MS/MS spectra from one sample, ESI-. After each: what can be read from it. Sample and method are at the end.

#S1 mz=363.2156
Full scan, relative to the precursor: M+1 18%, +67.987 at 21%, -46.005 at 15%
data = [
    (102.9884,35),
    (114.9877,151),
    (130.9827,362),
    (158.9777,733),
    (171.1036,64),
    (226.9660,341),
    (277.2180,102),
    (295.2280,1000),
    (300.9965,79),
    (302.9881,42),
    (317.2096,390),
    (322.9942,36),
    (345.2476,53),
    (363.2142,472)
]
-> Ion formula probably C19H32NaO5-. Another ion of the same compound would help confirm this. Observed at 8.1 min. Energy setting: 40.

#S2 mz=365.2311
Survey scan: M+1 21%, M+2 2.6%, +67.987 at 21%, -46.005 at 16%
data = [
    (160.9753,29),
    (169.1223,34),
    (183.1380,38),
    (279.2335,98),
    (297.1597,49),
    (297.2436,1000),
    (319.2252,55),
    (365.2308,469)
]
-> The ion is C19H34NaO5-. Another ion of the same compound would help confirm this. Observed at 8.1 min. Energy setting: 40.

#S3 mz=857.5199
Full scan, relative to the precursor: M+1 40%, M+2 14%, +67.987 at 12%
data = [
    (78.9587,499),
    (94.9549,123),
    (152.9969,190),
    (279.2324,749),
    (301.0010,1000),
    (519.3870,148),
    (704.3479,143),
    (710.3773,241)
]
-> Ion formula probably C45H78O13P-. Observed at 8.1 min. Energy setting: 40.

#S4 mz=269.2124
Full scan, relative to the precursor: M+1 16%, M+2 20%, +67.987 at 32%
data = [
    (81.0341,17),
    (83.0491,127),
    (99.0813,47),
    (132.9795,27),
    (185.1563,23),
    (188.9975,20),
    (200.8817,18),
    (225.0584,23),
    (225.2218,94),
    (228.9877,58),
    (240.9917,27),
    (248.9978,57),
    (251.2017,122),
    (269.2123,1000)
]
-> Neutral losses: CO2 to 225.2218. Observed at 8.1 min. Energy setting: 40.

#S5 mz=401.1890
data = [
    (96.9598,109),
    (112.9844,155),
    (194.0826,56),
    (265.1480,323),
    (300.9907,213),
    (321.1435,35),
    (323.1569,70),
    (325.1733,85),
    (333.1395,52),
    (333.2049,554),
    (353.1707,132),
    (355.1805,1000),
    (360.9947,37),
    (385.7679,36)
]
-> Likely metal adduct ion. The spectrum may be mixed. Observed at 8.1 min. Energy setting: 40.

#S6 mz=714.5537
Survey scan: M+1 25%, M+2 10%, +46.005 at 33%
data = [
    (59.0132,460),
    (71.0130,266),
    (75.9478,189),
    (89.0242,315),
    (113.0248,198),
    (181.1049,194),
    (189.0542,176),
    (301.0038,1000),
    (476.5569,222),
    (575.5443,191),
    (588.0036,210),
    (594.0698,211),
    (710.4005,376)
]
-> Ion formula probably C40H76NO9-. Observed at 8.2 min. Energy setting: 40.

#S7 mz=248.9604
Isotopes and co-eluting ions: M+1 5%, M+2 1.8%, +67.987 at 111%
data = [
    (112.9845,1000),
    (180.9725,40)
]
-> Likely inorganic or metal-containing ion. Observed at 8.2 min. Energy setting: 40.

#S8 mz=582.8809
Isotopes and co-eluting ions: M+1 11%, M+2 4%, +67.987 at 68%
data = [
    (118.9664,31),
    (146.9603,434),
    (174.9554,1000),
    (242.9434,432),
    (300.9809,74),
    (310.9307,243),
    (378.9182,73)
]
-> Likely inorganic or metal-containing ion. Observed at 8.2 min. Energy setting: 40.

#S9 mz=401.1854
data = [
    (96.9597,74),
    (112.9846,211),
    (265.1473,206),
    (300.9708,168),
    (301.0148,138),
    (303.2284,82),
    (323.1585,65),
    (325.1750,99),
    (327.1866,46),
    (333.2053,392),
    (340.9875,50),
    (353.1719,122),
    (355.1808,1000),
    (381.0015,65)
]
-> Likely metal adduct ion. The spectrum may be mixed. Observed at 8.2 min. Energy setting: 40.

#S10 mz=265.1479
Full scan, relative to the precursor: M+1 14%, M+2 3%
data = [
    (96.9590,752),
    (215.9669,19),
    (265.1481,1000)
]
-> Candidate ion formulas, none certain: C12H25O4S- (68% of fragment height). The first would be C12H26O4S as [M-H]-. Observed at 8.2 min. Energy setting: 40.

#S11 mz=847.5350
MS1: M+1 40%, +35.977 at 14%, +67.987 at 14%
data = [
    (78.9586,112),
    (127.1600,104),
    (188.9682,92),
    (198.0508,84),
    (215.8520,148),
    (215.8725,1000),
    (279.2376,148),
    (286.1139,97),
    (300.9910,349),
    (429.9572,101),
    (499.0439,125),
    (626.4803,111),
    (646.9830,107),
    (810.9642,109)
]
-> Ion formula probably C44H80O13P-. This scan alone may not settle the call. Much of the strong signal is not assigned to this ion. Observed at 8.2 min. Energy setting: 40.

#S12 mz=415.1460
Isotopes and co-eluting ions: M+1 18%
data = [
    (59.0126,405,"C2H3O2-"),
    (71.0127,223,"C3H3O2-"),
    (87.0078,52,"C3H3O3-"),
    (89.0231,313,"C3H5O3-"),
    (101.0232,231,"C4H5O3-"),
    (113.0239,107,"C5H5O3-"),
    (119.0350,118,"C4H7O4-"),
    (125.0243,55,"C6H5O3-"),
    (179.0563,77),
    (278.9172,83),
    (300.9801,204),
    (369.2010,118),
    (394.9970,71),
    (415.1451,1000,"C15H27O13- (precursor)")
]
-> Ion formula probably C15H27O13-. Observed at 8.2 min. Energy setting: 40.

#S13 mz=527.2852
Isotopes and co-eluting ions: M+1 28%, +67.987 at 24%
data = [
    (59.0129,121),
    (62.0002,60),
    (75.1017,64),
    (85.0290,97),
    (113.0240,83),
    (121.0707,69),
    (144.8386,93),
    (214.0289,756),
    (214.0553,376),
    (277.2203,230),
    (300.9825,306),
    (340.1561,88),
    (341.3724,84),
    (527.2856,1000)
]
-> Unknown. Observed at 8.2 min. Energy setting: 40.

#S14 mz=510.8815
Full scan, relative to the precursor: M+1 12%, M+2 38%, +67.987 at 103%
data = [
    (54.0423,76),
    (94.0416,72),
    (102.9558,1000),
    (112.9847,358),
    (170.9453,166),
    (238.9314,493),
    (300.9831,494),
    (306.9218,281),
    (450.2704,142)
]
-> Likely inorganic or metal-containing ion. Observed at 8.2 min. Energy setting: 40.

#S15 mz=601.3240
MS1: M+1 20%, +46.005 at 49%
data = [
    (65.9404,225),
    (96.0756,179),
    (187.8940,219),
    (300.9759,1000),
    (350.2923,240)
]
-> Ion formula probably C30H49O12-. This scan alone may not settle the call. Much of the strong signal is not assigned to this ion. Observed at 8.2 min. Energy setting: 40.

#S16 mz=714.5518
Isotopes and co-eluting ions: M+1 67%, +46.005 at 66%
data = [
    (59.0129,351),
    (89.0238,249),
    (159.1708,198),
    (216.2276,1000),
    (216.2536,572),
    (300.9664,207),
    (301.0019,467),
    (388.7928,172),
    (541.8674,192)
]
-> Ion formula probably C40H76NO9-. This scan alone may not settle the call. Much of the strong signal is not assigned to this ion. Observed at 8.2 min. Energy setting: 40.

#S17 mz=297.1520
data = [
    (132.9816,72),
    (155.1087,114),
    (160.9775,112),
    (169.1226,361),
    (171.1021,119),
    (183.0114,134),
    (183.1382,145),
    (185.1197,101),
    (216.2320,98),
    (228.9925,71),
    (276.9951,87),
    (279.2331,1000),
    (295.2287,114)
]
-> The ion is C16H25O3S-. This scan alone may not settle the call. The spectrum may be mixed. Observed at 8.2 min. Energy setting: 40.

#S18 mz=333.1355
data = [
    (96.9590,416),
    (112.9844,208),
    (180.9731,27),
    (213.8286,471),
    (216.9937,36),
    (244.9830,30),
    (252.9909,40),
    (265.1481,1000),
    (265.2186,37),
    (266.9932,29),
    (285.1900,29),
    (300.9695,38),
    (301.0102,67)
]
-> Ion formula probably C13H26NaO6S-. Another ion of the same compound would help confirm this. The spectrum may be mixed. Observed at 8.2 min. Energy setting: 40.

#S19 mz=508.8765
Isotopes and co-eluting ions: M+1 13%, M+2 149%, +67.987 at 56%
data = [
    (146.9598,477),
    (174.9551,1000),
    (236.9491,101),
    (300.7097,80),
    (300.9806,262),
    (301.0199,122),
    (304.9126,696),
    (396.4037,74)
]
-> Likely inorganic or metal-containing ion. Observed at 8.2 min. Energy setting: 40.

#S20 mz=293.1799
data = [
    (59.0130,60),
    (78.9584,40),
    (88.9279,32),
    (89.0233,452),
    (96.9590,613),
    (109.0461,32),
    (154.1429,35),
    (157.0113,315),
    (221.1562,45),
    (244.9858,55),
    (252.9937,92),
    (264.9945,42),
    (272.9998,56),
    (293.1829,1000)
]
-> Not annotated. The spectrum may be mixed. Observed at 8.2 min. Energy setting: 40.

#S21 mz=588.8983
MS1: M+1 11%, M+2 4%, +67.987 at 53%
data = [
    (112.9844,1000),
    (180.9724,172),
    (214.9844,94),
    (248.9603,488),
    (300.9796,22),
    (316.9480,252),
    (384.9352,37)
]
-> Likely inorganic or metal-containing ion. Observed at 8.2 min. Energy setting: 40.

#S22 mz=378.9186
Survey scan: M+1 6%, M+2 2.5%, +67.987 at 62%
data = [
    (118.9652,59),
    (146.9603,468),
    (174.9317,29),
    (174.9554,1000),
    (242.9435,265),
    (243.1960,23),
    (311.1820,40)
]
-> Likely inorganic or metal-containing ion. Observed at 8.2 min. Energy setting: 40.

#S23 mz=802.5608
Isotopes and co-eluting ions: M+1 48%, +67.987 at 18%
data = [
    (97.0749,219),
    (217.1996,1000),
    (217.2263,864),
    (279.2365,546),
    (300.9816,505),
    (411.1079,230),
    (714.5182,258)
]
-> The ion is C43H81NO10P-. Much of the strong signal is not assigned to this ion. Observed at 8.2 min. Energy setting: 40.

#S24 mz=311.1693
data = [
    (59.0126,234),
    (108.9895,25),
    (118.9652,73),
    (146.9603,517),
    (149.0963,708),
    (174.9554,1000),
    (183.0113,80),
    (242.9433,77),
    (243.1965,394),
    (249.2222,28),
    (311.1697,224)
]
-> The ion is C17H27O3S-. This scan alone may not settle the call. The spectrum may be mixed. Observed at 8.2 min. Energy setting: 40.

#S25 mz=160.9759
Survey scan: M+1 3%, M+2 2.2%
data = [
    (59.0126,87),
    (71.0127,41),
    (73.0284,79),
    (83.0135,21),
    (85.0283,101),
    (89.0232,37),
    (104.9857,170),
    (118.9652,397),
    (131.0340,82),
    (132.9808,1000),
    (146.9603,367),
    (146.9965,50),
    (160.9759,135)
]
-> Neutral losses: CO to 132.9808, C2H2O to 118.9652. Observed at 8.2 min. Energy setting: 40.

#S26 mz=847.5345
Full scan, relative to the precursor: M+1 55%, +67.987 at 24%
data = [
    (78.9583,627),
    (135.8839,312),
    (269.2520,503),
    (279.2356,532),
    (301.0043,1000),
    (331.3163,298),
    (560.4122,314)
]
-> A weak lead: PI 35:2, C44H81O13P, [M-H]-. Observed at 8.2 min. Energy setting: 40.

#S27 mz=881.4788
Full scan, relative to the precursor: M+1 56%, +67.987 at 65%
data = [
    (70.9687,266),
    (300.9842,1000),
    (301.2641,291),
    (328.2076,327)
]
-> Ion formula probably C44H73F3O12P-. Observed at 8.2 min. Energy setting: 40.

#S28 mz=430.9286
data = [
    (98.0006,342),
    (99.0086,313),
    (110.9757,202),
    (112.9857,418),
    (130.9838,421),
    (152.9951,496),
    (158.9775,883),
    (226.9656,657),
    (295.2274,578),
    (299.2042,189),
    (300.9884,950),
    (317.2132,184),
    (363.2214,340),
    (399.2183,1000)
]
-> Likely inorganic or metal-containing ion. This scan alone may not settle the call. The spectrum may be mixed. Observed at 8.2 min. Energy setting: 40.

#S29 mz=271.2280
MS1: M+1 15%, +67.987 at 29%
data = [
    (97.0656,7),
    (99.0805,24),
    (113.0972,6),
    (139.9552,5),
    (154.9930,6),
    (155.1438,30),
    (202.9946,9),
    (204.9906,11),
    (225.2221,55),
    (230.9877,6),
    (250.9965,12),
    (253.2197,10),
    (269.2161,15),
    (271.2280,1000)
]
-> Neutral losses: CH2O2 to 225.2221. Observed at 8.2 min. Energy setting: 40.

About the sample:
Organism or sample type: Triticum aestivum
Mass spectrometer: Thermo Q Exactive HF-X Orbitrap
Study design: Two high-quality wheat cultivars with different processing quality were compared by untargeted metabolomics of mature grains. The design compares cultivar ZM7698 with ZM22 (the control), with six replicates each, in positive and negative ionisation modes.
Strain: Zhoumai 22
Material: grain
Extract: 80% methanol
Method: negative polarity, C18
This injection: chromatography: Reversed phase; Thermo Hypersil GOLD C18 (100 x 2.1mm, 1.9um)
Title: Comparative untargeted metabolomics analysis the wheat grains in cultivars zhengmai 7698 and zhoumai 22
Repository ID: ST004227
